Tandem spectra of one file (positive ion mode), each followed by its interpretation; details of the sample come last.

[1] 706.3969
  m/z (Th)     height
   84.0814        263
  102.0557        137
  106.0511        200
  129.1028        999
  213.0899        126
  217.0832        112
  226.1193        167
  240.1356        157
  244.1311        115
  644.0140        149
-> Low-mass fragments fit 106.0511 C3H8NO3+, 102.0557 C4H8NO2+, 84.0814 C5H10N+. Often a marker: 84.0814 (lysine or pipecolate immonium); isomers are possible. Retention 181 s.

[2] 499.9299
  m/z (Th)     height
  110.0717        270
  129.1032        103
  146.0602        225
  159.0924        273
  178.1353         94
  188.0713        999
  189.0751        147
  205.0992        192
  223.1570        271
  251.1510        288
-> Low-mass fragments fit 159.0924 C10H11N2+, 129.1032 C6H13N2O+. Often a marker: 159.0924 (tryptophan immonium); isomers are possible. Retention 209 s.

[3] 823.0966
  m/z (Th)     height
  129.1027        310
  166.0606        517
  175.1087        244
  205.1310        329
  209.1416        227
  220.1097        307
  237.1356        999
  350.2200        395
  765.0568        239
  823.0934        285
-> No annotation. Retention 220 s.

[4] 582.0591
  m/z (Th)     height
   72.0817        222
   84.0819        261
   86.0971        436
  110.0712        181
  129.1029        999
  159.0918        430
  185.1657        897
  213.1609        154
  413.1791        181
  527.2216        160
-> Low-mass fragments fit 159.0918 C10H11N2+, 110.0712 C5H8N3+, 86.0971 C5H12N+, 84.0819 C5H10N+, 72.0817 C4H10N+. Often a marker: 159.0918 (tryptophan immonium), 110.0712 (histidine immonium), 86.0971 (leucine or isoleucine immonium); isomers are possible. Retention 181 s.

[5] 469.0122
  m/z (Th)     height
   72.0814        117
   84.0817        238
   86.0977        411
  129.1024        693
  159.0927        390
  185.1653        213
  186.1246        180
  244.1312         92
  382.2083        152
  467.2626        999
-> Low-mass fragments fit 86.0977 C5H12N+, 84.0817 C5H10N+, 72.0814 C4H10N+. Often a marker: 86.0977 (leucine or isoleucine immonium), 84.0817 (lysine or pipecolate immonium); isomers are possible. Retention 188 s.

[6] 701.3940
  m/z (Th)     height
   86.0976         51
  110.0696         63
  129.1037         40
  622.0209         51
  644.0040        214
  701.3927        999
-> Low-mass fragments fit 129.1037 C6H13N2O+, 86.0976 C5H12N+. Often a marker: 86.0976 (leucine or isoleucine immonium); isomers are possible. Retention 213 s.

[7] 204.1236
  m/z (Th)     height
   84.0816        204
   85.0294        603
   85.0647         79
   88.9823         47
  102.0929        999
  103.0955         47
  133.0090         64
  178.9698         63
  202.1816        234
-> Tentatively Acetylcarnitine, CC(=O)OC(CC(=O)O)C[N+](C)(C)C or a related isomer (C9H18NO4, [M]+). Retention 23 s.
Peak formulas, by exact mass: 102.0929 C5H12NO+ loss of C4H6O3; 85.0647 C5H9O+ loss of C4H9NO3; 85.0294 C4H5O2+ loss of C5H13NO2; 84.0816 C5H10N+ loss of C4H8O4
Structure candidates for C9H18NO4 [M+H]+, most likely first: Acetylcarnitine, CC(=O)OC(CC(=O)O)C[N+](C)(C)C 0.30; none of these 0.70

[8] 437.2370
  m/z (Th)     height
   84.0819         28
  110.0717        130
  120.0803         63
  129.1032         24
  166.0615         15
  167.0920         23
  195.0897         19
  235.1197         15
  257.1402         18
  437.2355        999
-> Low-mass fragments fit 129.1032 C6H13N2O+, 84.0819 C5H10N+. Often a marker: 84.0819 (lysine or pipecolate immonium); isomers are possible. Retention 180 s.

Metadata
Organism or sample type: Mus musculus
Mass spectrometer: impact
Preparation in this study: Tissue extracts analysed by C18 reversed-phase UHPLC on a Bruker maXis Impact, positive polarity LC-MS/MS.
Treatment: Trichomonas colonization
Method: C18 RP-UHPLC positive maXis Impact
Material: vagina
